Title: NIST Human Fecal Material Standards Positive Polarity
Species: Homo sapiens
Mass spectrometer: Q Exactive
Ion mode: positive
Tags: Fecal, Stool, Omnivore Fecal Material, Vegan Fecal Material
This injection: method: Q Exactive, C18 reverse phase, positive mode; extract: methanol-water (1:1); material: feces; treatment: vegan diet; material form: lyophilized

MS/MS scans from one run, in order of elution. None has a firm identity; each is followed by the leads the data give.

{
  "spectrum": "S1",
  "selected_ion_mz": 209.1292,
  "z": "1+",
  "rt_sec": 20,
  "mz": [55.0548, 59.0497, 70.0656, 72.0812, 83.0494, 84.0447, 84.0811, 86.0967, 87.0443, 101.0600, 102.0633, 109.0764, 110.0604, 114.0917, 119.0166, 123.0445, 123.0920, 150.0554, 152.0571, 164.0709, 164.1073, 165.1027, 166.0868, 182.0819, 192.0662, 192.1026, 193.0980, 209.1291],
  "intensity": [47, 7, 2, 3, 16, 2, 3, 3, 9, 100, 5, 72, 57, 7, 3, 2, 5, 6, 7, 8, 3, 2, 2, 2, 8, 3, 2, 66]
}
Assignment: Main product ions: 110.0604 C6H8NO+, 109.0764 C6H9N2+, 101.0600 C5H9O2+. Ion formula probably C11H17N2O2+.

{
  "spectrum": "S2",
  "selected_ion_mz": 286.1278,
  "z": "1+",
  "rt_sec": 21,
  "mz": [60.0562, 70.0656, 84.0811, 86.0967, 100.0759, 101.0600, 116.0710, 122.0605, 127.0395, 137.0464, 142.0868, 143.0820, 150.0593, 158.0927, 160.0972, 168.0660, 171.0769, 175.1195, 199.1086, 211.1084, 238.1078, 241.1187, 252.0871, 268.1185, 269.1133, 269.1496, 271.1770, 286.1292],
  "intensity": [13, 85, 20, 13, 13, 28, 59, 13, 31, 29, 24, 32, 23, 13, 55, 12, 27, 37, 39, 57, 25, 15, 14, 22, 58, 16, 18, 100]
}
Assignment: Mass differences fit H2O to 268.1185. Small ions: 160.0972 C7H14NO3+, 143.0820 C6H11N2O2+, 127.0395 C6H7O3+, 116.0710 C5H10NO2+, 70.0656 C4H8N+. Commonly read as 70.0656 (proline immonium), though other structures fit. Formula: undetermined. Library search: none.

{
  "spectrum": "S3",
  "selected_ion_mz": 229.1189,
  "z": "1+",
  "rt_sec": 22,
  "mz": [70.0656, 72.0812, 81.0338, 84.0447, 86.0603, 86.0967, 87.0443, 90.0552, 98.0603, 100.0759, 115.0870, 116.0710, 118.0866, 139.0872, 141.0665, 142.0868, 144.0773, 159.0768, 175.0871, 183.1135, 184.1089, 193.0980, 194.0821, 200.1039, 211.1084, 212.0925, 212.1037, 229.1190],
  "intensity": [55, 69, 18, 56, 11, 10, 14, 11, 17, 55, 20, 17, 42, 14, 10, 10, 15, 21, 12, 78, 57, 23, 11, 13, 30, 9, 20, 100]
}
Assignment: Mass differences fit H2O to 211.1084, 2 H2O to 193.0980, CH2O2 to 183.1135, C5H7NO3 to 100.0759. Ion C10H17N2O4+, likely [M+H]+ of C10H16N2O4; structure open. Class: Carboxylic acids and derivatives.

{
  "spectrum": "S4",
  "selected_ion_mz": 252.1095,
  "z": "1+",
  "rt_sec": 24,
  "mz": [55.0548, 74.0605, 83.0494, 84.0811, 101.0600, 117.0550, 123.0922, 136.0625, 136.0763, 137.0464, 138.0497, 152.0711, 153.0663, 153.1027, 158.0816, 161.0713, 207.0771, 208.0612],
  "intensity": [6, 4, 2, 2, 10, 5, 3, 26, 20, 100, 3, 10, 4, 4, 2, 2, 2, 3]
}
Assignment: Assigned ions: 137.0464 C5H5N4O+, 136.0625 C5H6N5+. Tentatively Deoxyadenosine, Nc1ncnc2c1ncn2C1CC(O)C(CO)O1 (C10H13N5O3, [M+H]+). Class: Purine nucleosides.
Possible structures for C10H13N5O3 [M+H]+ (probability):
Deoxyadenosine, Nc1ncnc2c1ncn2C1CC(O)C(CO)O1, p=0.54
cordycepin, Nc1ncnc2c1ncn2C1OC(CO)CC1O, p=0.03
other, p=0.43

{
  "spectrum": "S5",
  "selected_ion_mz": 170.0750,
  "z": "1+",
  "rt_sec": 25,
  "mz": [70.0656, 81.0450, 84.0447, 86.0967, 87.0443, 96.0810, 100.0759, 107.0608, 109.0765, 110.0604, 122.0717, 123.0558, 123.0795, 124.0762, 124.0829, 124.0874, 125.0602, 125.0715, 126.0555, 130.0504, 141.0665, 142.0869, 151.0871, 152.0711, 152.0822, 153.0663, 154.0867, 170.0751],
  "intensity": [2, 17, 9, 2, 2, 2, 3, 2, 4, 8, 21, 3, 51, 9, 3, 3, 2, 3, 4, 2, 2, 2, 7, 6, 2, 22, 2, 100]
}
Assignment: Mass differences fit CH4S to 122.0717. [M+H]+ of C7H11N3S, probably 2-methyl-5-(methylsulfanylmethyl)pyrimidin-4-amine, CSCc1cnc(C)nc1N.
Possible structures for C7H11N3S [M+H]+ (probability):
2-methyl-5-(methylsulfanylmethyl)pyrimidin-4-amine, CSCc1cnc(C)nc1N, p=0.73
other, p=0.27

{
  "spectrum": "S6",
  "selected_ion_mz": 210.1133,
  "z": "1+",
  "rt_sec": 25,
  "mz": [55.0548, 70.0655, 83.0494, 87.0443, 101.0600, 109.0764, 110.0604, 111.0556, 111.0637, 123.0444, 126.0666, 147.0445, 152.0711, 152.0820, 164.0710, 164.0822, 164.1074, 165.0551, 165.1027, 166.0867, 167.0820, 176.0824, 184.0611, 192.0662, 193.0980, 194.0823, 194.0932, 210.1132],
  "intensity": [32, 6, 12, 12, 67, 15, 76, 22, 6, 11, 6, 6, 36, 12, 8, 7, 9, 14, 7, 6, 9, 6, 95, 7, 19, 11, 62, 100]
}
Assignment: Mass differences fit C2H7N to 165.0551. Ion formula probably C11H16NO3+.

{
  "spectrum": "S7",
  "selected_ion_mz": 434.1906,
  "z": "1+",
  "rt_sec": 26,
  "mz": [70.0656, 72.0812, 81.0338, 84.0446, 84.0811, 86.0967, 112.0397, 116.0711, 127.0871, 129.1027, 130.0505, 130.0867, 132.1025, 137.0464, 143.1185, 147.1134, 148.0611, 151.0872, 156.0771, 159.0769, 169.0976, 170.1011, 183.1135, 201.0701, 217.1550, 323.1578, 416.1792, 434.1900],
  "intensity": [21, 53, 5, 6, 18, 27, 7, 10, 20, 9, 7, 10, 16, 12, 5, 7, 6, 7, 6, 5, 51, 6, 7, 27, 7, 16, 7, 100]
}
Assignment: Ion C17H32N5O4S2+, likely [M+H]+ of C17H31N5O4S2; structure open. A better scan would help confirm this.

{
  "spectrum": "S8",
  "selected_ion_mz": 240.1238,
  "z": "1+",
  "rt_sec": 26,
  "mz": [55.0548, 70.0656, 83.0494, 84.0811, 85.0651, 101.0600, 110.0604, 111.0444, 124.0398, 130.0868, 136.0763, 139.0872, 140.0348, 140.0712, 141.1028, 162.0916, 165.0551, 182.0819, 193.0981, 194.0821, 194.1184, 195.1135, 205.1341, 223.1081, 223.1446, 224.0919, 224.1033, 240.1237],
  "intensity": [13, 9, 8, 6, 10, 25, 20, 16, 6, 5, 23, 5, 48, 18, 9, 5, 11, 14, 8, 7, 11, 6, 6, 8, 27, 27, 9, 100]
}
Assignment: Mass differences fit CH2O2 to 194.1184, C2H6O to 194.0821. Fragment formulas: 224.0919 C11H14NO4+, 140.0348 C6H6NO3+, 101.0600 C5H9O2+. Ion C12H18NO4+, likely [M+H]+ of C12H17NO4; structure open.

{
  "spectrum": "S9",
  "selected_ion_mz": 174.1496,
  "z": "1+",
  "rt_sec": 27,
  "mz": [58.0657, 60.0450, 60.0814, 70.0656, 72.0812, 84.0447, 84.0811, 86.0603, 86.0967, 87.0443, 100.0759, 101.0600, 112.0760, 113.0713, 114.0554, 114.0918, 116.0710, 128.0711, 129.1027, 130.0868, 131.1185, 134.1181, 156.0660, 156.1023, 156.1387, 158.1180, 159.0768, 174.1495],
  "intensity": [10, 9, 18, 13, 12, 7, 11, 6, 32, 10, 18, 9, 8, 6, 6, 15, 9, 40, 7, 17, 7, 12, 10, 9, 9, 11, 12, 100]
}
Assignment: Mass differences fit H2O to 156.1387. Ion formula probably C9H20NO2+.

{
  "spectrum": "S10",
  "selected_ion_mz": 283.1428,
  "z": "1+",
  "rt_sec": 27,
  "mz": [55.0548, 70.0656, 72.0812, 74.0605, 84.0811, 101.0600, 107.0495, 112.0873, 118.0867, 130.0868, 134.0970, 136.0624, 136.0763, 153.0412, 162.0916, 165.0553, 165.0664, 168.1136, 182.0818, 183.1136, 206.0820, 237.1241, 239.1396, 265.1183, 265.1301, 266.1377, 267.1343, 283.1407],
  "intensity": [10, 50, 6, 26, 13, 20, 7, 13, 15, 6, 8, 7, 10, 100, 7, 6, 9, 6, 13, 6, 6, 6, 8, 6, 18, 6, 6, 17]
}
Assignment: Ion C12H19N4O4+, likely [M+H]+ of C12H18N4O4; structure open.

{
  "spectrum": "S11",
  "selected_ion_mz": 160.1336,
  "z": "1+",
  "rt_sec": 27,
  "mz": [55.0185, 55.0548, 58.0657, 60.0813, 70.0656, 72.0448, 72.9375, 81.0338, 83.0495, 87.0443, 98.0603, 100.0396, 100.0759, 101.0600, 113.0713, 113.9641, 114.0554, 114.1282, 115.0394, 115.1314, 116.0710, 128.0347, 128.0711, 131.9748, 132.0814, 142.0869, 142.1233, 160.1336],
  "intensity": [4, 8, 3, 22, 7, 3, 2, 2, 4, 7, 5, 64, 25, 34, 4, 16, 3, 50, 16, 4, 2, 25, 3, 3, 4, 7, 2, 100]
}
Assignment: Mass differences fit CH2O2 to 114.1282, C3H9N to 101.0600. Ion formula C8H18NO2+; adduct and structure open.

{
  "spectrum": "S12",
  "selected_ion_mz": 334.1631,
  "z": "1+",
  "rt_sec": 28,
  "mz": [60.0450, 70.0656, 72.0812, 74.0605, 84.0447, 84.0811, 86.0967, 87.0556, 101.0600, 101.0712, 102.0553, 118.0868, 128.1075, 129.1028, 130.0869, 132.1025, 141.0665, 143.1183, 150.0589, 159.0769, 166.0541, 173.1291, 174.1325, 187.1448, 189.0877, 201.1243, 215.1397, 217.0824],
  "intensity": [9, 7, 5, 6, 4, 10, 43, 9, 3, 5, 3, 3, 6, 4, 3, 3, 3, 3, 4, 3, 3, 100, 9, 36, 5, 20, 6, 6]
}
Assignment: Ion C13H24N3O7+, likely [M+H]+ of C13H23N3O7; structure open. Class: Polypeptides.
Possible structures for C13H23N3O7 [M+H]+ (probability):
Ser-Leu-Asp, CC(C)CC(NC(=O)C(N)CO)C(=O)NC(CC(=O)O)C(=O)O, p=0.11
Ser-Ile-Asp, CCC(C)C(NC(=O)C(N)CO)C(=O)NC(CC(=O)O)C(=O)O, p=0.03
other, p=0.86

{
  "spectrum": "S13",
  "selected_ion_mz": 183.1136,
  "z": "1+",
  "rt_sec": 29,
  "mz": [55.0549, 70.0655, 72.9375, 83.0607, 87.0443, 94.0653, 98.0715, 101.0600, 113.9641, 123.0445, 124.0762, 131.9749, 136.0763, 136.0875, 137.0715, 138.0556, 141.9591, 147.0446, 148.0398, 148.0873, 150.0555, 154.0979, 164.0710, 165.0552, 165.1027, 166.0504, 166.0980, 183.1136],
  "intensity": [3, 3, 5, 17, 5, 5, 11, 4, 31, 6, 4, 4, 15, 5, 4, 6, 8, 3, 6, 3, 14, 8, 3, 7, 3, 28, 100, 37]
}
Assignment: Ion formula probably C9H15N2O2+. This spectrum alone may not be enough to confirm it. Much of the strong signal is not assigned to this ion.

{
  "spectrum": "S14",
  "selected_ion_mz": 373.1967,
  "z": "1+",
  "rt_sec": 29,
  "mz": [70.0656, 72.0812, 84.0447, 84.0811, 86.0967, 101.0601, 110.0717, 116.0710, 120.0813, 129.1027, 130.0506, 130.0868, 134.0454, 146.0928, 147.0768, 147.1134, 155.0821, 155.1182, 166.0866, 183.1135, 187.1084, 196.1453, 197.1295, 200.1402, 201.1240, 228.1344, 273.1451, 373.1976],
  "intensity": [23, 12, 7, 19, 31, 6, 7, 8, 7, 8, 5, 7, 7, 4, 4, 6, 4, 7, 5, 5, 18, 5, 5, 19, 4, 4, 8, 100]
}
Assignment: Small ions: 129.1027 C6H13N2O+, 86.0967 C5H12N+, 84.0811 C5H10N+, 72.0812 C4H10N+, 70.0656 C4H8N+. Commonly read as 86.0967 (leucine or isoleucine immonium), 84.0811 (lysine or pipecolate immonium), 70.0656 (proline immonium), though other structures fit. Formula: undetermined. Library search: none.

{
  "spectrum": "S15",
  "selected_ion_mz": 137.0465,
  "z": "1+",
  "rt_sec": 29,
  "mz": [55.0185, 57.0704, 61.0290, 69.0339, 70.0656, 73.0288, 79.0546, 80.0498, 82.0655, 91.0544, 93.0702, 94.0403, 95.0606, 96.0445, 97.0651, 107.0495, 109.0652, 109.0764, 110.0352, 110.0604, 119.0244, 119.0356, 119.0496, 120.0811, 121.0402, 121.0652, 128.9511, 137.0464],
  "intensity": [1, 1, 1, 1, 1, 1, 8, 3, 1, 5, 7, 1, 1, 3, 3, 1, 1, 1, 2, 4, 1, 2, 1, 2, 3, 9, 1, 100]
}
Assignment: Mass differences fit H2O to 119.0356, HCN to 110.0352, HNCO to 94.0403. Ion formula probably C5H5N4O+. A better scan would help confirm this.
